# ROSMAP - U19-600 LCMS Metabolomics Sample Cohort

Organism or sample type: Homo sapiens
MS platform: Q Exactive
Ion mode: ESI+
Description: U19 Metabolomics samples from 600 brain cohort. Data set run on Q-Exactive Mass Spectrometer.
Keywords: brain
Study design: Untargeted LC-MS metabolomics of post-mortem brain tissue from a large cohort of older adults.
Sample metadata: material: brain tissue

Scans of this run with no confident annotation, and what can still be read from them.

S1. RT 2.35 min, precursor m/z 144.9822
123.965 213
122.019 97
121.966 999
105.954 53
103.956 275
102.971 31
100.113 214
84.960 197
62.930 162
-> Reads as inorganic or metal-containing ion.

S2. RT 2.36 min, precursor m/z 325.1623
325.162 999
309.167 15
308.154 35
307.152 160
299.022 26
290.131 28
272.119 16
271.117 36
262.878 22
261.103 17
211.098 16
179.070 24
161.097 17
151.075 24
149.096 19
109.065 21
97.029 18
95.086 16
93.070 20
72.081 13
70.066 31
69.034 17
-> Mass differences fit H2O to 307.152. Low-mass fragments fit 109.065 C7H9O+, 97.029 C5H5O2+, 95.086 C7H11+, 93.070 C7H9+, 72.081 C4H10N+, 70.066 C4H8N+. Possible markers: 70.066 (proline immonium). No formula scored well. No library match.

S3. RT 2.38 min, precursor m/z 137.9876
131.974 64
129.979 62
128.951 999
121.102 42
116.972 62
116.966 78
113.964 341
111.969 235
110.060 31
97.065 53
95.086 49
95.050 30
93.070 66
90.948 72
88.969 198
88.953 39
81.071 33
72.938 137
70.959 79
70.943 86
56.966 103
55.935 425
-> Reads as inorganic or metal-containing ion.

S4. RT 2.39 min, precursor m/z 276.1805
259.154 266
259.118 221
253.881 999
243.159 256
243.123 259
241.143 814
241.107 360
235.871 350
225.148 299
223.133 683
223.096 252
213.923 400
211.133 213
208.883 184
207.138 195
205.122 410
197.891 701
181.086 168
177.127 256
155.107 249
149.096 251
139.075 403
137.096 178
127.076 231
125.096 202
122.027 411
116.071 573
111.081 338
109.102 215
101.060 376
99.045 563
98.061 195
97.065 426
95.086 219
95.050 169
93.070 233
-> Mass differences fit NH3 to 259.154, H2O + NH3 to 241.143. Peaks explained: 241.143 C13H21O4+, 223.133 C13H19O3+. Ion formula C13H26NO5+; adduct and structure open.

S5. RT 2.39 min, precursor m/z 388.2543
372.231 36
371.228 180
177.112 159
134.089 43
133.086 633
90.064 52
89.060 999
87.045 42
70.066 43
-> Mass differences fit NH3 to 371.228. [M+NH4]+ of C16H34O9, probably Octaethylene glycol, OCCOCCOCCOCCOCCOCCOCCOCCO. Class: Organooxygen compounds.
Structure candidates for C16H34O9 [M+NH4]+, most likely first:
  89% Octaethylene glycol, OCCOCCOCCOCCOCCOCCOCCOCCO
  11% not listed

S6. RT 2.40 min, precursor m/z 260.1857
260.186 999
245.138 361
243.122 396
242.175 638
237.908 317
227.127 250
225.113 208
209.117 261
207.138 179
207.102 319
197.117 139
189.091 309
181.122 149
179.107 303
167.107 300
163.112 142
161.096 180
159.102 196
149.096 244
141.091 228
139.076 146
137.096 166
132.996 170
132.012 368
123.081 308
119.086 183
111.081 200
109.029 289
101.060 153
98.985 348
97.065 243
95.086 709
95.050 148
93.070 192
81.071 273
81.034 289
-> Mass differences fit H2O to 242.175. Ion formula C13H26NO4+; adduct and structure open. This scan alone may not settle the call.

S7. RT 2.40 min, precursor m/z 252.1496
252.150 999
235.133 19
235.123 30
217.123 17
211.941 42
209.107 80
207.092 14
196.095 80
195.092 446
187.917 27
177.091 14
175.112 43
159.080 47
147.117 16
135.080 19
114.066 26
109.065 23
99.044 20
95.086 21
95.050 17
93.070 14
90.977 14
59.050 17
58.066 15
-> Main product ions: 209.107 C14H13N2+, 195.092 C13H11N2+, 95.086 C7H11+. [M+H]+ of C16H17N3; a weak lead is N-demethylmirtazapine, c1ccc2c(c1)Cc1cccnc1N1CCNCC21 or something close to it.
Structure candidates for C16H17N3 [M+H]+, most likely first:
  19% N-demethylmirtazapine, c1ccc2c(c1)Cc1cccnc1N1CCNCC21
  7% CN1CCN2c3ncccc3-c3ccccc3C2C1
  5% Cc1cc2c3ccccc3nc-2c2n1C(C)NCC2
  69% not listed

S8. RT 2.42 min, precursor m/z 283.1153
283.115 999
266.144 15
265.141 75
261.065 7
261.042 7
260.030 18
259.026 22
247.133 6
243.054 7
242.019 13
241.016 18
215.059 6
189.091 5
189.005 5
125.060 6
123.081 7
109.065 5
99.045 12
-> Ion formula C12H20NaO6+; adduct and structure open. Another ion of the same compound would help confirm this.

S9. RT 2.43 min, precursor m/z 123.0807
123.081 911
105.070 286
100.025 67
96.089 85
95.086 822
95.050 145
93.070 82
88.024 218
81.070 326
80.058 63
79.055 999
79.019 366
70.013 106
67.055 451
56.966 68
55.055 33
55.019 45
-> Mass differences fit H2O to 105.070, CO to 95.086, C2H4 to 95.050, C2H2O to 81.070. Ion C8H11O+, likely [M+H]+ of C8H10O; structure open.

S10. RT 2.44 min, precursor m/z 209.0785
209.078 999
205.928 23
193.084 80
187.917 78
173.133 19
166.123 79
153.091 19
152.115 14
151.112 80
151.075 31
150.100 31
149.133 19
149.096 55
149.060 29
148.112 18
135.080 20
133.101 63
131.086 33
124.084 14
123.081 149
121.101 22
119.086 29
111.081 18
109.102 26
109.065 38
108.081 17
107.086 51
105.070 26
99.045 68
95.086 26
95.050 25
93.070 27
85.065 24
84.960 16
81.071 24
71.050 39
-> Ion C9H14NaO4+, likely [M+Na]+ of C9H14O4; structure open. This scan alone may not settle the call.

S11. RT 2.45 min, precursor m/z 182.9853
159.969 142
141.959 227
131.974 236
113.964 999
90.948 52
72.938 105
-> Reads as inorganic or metal-containing ion.

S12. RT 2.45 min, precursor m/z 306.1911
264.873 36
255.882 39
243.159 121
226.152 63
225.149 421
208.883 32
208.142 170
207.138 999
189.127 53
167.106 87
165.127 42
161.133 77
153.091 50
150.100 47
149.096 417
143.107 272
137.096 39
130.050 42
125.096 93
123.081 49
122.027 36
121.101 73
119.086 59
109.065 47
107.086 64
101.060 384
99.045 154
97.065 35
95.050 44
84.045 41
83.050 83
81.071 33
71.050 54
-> Ion C14H28NO6+, likely [M+NH4]+ of C14H24O6; structure open.

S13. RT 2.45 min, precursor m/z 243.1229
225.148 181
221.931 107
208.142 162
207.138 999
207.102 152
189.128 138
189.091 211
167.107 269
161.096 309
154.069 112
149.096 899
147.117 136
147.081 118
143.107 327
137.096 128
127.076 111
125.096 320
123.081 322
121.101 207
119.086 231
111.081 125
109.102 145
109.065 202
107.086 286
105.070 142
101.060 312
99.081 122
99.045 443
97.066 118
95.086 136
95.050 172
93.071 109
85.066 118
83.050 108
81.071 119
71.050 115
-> Mass differences fit 2 H2O to 207.102, 3 H2O to 189.091, C5H8O4 to 111.081, C6H10O5 to 81.071. Ion C12H19O5+, likely [M+H]+ of C12H18O5; structure open.

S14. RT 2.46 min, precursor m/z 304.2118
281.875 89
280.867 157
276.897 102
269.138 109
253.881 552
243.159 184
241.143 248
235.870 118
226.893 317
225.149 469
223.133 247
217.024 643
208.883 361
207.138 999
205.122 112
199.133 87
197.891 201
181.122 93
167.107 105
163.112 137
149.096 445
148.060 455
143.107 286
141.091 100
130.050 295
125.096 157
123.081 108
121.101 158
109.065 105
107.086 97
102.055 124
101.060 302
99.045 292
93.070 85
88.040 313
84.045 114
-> Best ion formula, uncertain: C15H30NO5+. This scan alone may not settle the call.

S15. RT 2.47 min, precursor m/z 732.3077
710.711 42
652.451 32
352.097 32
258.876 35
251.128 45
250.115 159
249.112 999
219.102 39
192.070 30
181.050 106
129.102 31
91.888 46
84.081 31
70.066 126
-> Main product ions: 249.112 C14H17O4+, 181.050 C9H9O4+. Ion C33H50NO17+, likely [M+NH4]+ of C33H46O17; structure open.
